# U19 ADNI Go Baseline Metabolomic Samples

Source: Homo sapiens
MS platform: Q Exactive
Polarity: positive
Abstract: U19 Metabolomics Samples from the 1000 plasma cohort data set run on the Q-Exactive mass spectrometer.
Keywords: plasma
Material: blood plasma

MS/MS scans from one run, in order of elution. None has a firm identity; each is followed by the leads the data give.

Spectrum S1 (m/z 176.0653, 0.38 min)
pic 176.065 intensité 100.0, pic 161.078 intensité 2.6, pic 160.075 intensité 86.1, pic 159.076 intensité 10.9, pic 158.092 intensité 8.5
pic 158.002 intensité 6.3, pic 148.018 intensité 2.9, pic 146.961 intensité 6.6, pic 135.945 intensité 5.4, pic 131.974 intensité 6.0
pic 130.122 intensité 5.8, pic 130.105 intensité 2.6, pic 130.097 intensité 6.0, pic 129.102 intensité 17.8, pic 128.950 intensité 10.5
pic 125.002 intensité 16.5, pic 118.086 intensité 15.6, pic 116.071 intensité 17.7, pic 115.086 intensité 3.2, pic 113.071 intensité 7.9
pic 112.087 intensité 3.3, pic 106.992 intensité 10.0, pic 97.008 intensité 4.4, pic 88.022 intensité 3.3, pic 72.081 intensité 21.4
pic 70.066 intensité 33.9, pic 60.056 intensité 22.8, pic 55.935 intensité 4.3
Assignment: By mass alone: 113.071 C5H9N2O+.

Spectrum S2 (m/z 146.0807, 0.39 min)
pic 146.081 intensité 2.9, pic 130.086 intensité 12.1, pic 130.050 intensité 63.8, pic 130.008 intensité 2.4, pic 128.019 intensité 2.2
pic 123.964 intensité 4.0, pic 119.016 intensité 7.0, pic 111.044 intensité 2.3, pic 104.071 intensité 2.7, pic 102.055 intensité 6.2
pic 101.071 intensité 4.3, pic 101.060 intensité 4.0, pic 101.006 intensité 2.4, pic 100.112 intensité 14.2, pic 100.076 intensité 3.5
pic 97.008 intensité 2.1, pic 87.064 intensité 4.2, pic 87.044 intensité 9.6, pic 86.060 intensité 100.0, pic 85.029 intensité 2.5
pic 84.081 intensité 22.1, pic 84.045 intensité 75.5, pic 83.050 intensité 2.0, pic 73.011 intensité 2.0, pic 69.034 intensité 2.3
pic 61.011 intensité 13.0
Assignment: Likely 4-acetamidobutanoate, CC(=O)NCCCC(=O)O (C6H11NO3, [M+H]+).
Chance of each structure for C6H11NO3 [M+H]+: 0.83 4-acetamidobutanoate, CC(=O)NCCCC(=O)O | 0.17 other
Annotated peaks: 146.081 precursor | 130.050 C5H8NO3+ (CH4 lost) | 102.055 C4H8NO2+ (C2H4O lost) | 87.044 C4H7O2+ (*CCCC(=O)O) | 86.060 C4H8NO+ (*CCNC(C)=O) | 84.081 C5H10N+ (CH2O3 lost) | 84.045 C4H6NO+ (C2H6O2 lost)

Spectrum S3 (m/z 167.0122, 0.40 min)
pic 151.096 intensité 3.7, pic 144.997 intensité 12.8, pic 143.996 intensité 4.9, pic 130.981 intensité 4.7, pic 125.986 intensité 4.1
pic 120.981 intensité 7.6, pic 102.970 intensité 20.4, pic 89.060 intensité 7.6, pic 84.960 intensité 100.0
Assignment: Likely inorganic or metal-containing ion.

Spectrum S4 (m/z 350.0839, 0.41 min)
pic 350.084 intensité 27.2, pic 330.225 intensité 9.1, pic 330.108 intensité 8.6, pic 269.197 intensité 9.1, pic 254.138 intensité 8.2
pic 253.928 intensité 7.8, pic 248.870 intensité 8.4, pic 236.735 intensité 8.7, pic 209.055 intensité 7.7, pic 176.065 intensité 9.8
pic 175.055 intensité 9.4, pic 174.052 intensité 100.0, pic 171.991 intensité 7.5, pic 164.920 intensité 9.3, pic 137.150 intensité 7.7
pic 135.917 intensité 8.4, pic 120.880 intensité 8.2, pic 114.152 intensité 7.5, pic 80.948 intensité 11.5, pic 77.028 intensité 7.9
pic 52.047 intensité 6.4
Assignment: [M+Na]+ of C14H17NO8; a weak lead is Acetaminophen glucuronide, CC(=O)Nc1ccc(OC2OC(C(=O)O)C(O)C(O)C2O)cc1 or something close to it.
Chance of each structure for C14H17NO8 [M+Na]+: 0.33 Acetaminophen glucuronide, CC(=O)Nc1ccc(OC2OC(C(=O)O)C(O)C(O)C2O)cc1 | 0.67 other
Annotated peaks: 350.084 precursor | 174.052 C8H9NNaO2+

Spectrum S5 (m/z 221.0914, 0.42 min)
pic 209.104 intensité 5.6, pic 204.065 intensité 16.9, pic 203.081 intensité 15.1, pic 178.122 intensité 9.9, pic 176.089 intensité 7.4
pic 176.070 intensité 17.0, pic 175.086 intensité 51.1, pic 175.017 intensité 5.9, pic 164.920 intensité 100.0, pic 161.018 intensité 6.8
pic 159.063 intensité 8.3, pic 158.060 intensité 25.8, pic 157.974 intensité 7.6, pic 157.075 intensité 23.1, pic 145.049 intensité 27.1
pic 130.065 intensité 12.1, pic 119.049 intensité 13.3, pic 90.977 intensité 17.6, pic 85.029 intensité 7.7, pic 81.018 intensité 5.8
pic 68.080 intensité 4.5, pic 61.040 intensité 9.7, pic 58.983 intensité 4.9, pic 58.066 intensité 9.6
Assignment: C11H13N2O3+; most likely C11H12N2O3 as [M+H]+. No structure assigned.
Chance of each structure for C11H12N2O3 [M+H]+: 0.27 Oxindolylalanine, NC(CC1C(=O)Nc2ccccc21)C(=O)O | 0.06 2-amino-3-(3-hydroxyindol-3-yl)propanoic acid, NC(CC1(O)C=Nc2ccccc21)C(=O)O | 0.05 O=CC1CC2(O)c3ccccc3NC2(O)N1 | 0.04 O=C(O)C1CC2(O)c3ccccc3NC2N1 | 0.58 other
Annotated peaks: 204.065 C11H10NO3+ (NH3 lost) | 203.081 C11H11N2O2+ (H2O lost) | 176.070 C10H10NO2+ (CH3NO lost) | 175.086 C10H11N2O+ (CH2O2 lost) | 158.060 C10H8NO+ (CH5NO2 lost) | 157.075 C10H9N2+ (CH2O2 + H2O lost) | 130.065 C9H8N+ (C2H5NO3 lost) | 119.049 C8H7O+ | 85.029 C4H5O2+ | 58.066 C3H8N+

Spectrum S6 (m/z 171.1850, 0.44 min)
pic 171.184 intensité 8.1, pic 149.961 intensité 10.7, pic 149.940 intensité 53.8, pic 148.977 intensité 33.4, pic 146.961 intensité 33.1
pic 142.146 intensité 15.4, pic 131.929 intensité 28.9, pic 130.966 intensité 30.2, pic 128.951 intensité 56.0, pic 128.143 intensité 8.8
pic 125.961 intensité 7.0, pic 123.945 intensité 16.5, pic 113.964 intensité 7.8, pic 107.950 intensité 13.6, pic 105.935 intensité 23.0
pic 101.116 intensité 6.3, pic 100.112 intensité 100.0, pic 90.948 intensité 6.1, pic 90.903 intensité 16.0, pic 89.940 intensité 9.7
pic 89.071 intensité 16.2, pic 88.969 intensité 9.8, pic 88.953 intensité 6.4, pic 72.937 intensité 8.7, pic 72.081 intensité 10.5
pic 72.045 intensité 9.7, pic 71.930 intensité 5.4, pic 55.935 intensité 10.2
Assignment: C10H23N2+; most likely C10H22N2 as [M+H]+. No structure assigned. Some main peaks are unassigned, so the spectrum may be mixed.

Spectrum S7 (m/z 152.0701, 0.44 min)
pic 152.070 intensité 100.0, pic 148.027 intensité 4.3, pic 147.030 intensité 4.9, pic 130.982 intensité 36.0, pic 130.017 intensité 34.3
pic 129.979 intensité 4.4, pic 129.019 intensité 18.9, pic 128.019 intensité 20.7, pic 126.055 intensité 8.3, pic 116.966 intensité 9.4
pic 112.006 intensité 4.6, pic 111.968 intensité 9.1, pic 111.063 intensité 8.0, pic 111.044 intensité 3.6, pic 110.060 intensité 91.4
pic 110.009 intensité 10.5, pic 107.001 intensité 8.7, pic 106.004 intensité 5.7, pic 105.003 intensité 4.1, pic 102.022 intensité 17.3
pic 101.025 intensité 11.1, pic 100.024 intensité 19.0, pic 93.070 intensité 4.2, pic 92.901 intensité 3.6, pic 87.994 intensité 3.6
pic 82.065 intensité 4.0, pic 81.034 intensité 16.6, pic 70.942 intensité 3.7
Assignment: Tentatively Acetaminophen, CC(=O)Nc1ccc(O)cc1 (C8H9NO2, [M+H]+).

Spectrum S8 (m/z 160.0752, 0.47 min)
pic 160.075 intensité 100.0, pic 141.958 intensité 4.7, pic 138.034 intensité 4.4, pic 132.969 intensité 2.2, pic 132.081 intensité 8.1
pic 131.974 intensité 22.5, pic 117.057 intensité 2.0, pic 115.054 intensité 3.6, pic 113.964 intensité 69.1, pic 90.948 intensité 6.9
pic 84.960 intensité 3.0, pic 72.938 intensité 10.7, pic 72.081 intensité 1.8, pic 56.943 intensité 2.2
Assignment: The ion is C10H10NO+. Some main peaks are unassigned, so the spectrum may be mixed.

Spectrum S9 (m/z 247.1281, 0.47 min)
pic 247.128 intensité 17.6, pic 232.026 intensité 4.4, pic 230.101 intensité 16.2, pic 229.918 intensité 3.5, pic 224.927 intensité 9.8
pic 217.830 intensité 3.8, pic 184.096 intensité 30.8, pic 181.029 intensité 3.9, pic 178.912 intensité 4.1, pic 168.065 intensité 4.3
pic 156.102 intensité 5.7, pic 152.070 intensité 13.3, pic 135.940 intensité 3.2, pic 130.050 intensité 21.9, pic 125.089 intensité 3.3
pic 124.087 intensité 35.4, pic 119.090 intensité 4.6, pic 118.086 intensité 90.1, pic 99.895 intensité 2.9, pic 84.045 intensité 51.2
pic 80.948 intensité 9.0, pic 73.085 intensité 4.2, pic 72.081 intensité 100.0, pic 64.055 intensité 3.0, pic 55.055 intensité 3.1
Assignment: Tentatively gamma-glutamylvaline, CC(C)C(NC(=O)CCC(N)C(=O)O)C(=O)O (C10H18N2O5, [M+H]+).
Chance of each structure for C10H18N2O5 [M+H]+: 0.69 gamma-glutamylvaline, CC(C)C(NC(=O)CCC(N)C(=O)O)C(=O)O | 0.04 2-amino-5-[[(1S)-1-carboxybutyl]amino]-5-oxopentanoic acid, CCCC(NC(=O)CCC(N)C(=O)O)C(=O)O | 0.27 other
Annotated peaks: 247.128 precursor | 184.096 C9H14NO3+ (CH5NO2 lost) | 168.065 C8H10NO3+ (C2H9NO2 lost) | 156.102 C8H14NO2+ (C2H5NO3 lost) | 152.070 C8H10NO2+ (C2H9NO3 lost) | 130.050 C5H8NO3+ | 118.086 C5H12NO2+ | 84.045 C4H6NO+ | 72.081 C4H10N+

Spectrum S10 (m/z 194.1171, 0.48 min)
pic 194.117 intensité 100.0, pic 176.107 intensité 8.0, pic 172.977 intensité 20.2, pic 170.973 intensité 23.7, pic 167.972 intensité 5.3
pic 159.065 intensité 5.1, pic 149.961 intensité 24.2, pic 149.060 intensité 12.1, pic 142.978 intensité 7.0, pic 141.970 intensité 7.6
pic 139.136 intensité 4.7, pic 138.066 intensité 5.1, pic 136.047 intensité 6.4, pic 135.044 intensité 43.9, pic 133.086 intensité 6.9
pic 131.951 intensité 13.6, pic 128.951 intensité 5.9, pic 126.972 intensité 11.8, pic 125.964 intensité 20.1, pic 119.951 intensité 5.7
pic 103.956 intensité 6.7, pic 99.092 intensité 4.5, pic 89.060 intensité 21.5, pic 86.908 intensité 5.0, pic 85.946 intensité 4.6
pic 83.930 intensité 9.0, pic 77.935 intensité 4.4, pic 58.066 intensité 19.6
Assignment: The ion is C11H16NO2+. This scan alone may not settle the call.

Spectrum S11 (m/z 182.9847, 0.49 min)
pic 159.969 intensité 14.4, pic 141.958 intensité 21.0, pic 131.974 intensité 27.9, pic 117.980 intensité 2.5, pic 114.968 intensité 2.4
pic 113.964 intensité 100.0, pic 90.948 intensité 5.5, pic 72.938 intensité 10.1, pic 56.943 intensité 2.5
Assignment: Likely inorganic or metal-containing ion.

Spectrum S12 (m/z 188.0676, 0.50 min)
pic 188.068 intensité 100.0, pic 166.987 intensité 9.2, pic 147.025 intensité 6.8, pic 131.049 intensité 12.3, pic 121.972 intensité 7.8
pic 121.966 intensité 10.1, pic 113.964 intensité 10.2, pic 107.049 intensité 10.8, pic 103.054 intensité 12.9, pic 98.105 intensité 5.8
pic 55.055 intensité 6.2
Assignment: Tentative composition C9H11NNaO2+. This scan alone may not settle the call.

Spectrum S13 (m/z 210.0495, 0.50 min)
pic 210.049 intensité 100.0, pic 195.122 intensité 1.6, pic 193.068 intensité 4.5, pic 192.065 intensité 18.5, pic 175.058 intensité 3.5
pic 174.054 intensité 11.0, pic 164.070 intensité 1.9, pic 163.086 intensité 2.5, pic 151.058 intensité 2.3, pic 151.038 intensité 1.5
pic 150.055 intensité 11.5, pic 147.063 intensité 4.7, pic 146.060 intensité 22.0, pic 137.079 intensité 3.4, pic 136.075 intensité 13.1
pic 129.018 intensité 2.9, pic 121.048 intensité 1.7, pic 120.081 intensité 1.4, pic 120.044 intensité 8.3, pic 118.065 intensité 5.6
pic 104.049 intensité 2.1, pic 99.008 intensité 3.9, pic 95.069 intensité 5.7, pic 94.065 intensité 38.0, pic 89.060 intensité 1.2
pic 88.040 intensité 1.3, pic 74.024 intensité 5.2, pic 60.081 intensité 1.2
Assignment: By mass alone: 129.018 C5H5O4+, 99.008 C4H3O3+, 74.024 C2H4NO2+.

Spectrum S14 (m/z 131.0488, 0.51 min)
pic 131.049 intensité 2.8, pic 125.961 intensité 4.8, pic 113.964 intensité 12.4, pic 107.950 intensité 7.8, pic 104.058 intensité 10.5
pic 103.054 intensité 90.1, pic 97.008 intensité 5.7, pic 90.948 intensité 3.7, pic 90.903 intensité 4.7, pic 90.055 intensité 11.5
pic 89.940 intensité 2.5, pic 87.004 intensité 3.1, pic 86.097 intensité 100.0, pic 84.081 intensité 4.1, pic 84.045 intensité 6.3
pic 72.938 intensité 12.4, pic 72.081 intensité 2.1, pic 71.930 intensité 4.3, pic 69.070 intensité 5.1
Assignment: Mass differences fit CO to 103.054. By mass alone: 103.054 C8H7+.

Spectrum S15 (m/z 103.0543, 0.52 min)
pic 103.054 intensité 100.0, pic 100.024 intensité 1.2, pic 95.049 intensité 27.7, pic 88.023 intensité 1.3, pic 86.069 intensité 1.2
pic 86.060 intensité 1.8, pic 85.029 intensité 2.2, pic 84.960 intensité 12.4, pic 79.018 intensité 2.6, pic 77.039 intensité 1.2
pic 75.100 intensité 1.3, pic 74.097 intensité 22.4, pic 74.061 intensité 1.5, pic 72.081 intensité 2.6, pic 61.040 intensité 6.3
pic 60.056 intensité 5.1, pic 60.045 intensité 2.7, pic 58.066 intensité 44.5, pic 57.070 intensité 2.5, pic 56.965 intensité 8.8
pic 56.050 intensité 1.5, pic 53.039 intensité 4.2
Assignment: Tentative composition C8H7+. This spectrum alone may not be enough to confirm it.

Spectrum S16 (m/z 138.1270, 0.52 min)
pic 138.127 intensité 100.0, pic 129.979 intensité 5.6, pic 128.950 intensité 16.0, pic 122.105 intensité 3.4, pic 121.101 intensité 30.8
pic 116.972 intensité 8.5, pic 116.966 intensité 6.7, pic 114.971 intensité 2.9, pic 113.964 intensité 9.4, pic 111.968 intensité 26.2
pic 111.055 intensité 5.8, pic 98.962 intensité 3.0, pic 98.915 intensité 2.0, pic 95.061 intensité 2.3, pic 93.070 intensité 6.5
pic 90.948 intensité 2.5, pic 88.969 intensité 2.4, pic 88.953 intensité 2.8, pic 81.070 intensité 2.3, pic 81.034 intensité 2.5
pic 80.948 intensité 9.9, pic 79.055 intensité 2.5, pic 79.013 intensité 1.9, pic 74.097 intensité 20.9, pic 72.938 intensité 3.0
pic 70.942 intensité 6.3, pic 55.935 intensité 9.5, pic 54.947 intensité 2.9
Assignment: The ion is C9H16N+.

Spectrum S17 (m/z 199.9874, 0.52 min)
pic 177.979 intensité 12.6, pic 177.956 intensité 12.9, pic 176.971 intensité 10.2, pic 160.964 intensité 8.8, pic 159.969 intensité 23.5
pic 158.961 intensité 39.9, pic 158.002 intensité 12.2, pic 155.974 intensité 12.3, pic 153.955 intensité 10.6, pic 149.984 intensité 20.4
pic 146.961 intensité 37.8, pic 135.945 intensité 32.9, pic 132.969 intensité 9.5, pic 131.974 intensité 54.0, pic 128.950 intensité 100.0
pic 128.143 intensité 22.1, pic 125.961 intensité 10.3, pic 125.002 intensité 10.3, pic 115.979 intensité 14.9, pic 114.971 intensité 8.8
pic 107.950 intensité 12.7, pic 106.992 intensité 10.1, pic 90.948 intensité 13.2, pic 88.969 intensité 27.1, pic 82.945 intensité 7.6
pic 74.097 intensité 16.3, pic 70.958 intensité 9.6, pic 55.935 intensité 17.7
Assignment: Likely inorganic or metal-containing ion.

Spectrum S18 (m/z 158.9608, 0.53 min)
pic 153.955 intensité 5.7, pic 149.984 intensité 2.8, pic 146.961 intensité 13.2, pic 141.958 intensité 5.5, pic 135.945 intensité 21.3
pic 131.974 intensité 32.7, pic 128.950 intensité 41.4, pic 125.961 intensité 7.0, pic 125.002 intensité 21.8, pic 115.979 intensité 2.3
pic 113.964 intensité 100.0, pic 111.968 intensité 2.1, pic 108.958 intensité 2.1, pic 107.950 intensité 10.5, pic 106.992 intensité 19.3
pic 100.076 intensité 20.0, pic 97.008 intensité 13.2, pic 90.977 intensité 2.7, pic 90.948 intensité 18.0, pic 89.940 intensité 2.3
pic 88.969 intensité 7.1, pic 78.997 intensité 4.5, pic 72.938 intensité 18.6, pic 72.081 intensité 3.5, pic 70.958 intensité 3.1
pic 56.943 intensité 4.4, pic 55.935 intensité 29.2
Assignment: Likely inorganic or metal-containing ion.

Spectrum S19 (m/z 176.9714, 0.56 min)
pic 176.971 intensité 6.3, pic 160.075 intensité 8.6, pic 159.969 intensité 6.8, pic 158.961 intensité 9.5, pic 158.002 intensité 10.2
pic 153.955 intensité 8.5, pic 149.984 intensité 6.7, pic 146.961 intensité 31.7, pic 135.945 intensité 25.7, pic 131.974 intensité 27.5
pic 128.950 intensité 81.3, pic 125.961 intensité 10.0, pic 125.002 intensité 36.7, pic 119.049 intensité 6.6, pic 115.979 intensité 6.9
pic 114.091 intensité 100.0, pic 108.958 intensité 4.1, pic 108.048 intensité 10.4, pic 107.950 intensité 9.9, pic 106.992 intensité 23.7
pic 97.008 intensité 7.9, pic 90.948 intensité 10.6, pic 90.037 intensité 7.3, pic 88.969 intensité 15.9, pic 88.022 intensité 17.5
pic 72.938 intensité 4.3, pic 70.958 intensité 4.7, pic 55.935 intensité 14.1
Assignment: Likely inorganic or metal-containing ion.
